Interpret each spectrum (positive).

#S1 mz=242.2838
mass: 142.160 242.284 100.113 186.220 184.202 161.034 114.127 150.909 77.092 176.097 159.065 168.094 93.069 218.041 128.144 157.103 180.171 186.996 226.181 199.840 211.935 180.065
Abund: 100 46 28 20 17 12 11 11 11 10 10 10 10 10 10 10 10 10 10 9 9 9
annotation: [C9H20N+] [precursor] [C6H14N+] [C12H28N+ loss of C4H8] - - [C7H16N+] - - - - - - - [C8H18N+] - - - - - - -
Interpretation: Tentatively Tetrabutylammonium, CCCC[N+](CCCC)(CCCC)CCCC (C16H36N, [M]+). Likely class: Organonitrogen compounds. Retention 1.9 min.
Structure candidates, most likely first: Tetrabutylammonium, CCCC[N+](CCCC)(CCCC)CCCC as [M]+, p=61% | Hexadecylamine, CCCCCCCCCCCCCCCCN as [M+H]+, p=6% | tributyl(2-methylpropyl)azanium, CCCC[N+](CCCC)(CCCC)CC(C)C as [M]+, p=5% | dipentyl(dipropyl)azanium, CCCCC[N+](CCC)(CCC)CCCCC as [M]+, p=3% | none of these, p=25%

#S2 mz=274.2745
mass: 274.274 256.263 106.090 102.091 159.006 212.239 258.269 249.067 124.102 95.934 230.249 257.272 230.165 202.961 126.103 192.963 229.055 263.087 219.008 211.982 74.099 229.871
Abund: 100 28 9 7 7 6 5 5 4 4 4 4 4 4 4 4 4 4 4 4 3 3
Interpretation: Ion formula probably C16H36NO2+. Retention 6.0 min.

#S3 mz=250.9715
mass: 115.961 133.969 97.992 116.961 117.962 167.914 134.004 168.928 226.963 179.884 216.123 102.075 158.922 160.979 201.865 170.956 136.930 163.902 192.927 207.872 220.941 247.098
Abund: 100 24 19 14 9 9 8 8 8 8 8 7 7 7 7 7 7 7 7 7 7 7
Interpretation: Candidate ion formulas, none certain: C7H8ClN2O2S2+ (55% of fragment height). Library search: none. Retention 12.3 min.

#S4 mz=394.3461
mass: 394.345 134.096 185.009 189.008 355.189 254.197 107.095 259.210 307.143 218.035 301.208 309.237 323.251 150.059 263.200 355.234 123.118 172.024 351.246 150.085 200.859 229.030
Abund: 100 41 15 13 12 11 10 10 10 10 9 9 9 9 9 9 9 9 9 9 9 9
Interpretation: Ion formula probably C28H44N+. This scan alone may not settle the call. Retention 14.9 min.

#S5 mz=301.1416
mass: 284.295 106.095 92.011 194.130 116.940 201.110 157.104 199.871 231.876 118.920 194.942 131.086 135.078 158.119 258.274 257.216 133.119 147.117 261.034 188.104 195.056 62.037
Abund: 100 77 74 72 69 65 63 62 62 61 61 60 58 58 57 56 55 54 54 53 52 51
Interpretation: Ion formula probably C13H21N2O6+. The call may need more than this one scan. Much of the strong signal is not assigned to this ion. Retention 18.1 min.

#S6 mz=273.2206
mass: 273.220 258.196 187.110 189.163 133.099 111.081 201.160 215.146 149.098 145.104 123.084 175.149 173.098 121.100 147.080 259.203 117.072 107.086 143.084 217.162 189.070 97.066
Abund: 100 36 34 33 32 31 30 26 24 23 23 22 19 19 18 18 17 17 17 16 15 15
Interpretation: Ion formula probably C19H29O+. Retention 3.1 min.

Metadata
Source: Homo sapiens
Mass spectrometer: maXis
Study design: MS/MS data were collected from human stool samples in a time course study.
Method: maXis instrument, MS/MS
Material: stool
Dataset: Human Stool Study from Human Stool
